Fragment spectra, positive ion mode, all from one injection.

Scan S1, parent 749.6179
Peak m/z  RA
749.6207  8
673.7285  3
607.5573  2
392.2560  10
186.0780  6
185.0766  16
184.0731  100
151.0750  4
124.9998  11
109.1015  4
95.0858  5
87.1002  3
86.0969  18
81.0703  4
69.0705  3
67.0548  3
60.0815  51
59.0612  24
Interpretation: Fragments with one fitting formula: 86.0969 C5H12N+, 60.0815 C3H10N+, 59.0612 C2H7N2+. Observed at 15.6 min.

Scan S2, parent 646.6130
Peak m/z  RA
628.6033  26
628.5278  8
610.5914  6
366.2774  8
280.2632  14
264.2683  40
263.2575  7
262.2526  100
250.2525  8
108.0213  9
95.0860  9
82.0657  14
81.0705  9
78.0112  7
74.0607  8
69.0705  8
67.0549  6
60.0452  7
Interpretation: Ion formula C42H80NO3+; adduct and structure open. Observed at 16.1 min.

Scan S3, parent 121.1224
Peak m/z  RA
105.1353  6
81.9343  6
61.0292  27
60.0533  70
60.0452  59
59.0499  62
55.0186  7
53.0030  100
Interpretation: No confident match or formula. Observed at 15.8 min.

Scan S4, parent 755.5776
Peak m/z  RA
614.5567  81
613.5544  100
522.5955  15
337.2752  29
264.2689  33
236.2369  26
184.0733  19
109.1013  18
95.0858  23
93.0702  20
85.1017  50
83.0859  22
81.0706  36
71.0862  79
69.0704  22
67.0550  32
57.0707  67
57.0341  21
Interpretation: Fragments with one fitting formula: 109.1013 C8H13+, 95.0858 C7H11+, 93.0702 C7H9+, 85.1017 C6H13+, 83.0859 C6H11+, 81.0706 C6H9+, 71.0862 C5H11+, 69.0704 C5H9+, 67.0550 C5H7+, 57.0341 C3H5O+. Observed at 15.4 min.

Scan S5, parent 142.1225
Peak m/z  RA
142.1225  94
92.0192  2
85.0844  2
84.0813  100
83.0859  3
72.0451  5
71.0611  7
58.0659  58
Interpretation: Ion C8H16NO+, likely [M+H]+ of C8H15NO; structure open. Estimated probability 0.72. Observed at 15.6 min.
Fragment ions: 58.0659 = C3H8N+; 72.0451 = C3H6NO+; 84.0813 = C5H10N+; 142.1225 = C8H16NO+ (precursor)

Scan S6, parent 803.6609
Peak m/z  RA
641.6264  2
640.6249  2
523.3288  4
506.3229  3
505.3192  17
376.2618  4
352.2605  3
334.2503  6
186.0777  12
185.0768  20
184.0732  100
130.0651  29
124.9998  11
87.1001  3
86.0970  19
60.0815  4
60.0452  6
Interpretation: Fragments with one fitting formula: 130.0651 C9H8N+, 86.0970 C5H12N+, 60.0452 C2H6NO+. Observed at 15.8 min.

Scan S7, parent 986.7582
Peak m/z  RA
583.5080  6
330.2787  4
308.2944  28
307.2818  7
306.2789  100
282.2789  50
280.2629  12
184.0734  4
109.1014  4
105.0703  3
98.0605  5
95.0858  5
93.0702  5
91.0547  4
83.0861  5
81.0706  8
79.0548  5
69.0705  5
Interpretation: Fragments with one fitting formula: 95.0858 C7H11+, 83.0861 C6H11+, 81.0706 C6H9+, 69.0705 C5H9+. Observed at 16.2 min.

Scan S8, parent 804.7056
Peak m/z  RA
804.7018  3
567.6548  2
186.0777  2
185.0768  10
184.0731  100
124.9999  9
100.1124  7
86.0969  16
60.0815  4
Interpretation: Fragments with one fitting formula: 100.1124 C6H14N+, 86.0969 C5H12N+. Observed at 16.4 min.

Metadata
Source: Homo sapiens
Acquired on: Q-Exactive MS
Study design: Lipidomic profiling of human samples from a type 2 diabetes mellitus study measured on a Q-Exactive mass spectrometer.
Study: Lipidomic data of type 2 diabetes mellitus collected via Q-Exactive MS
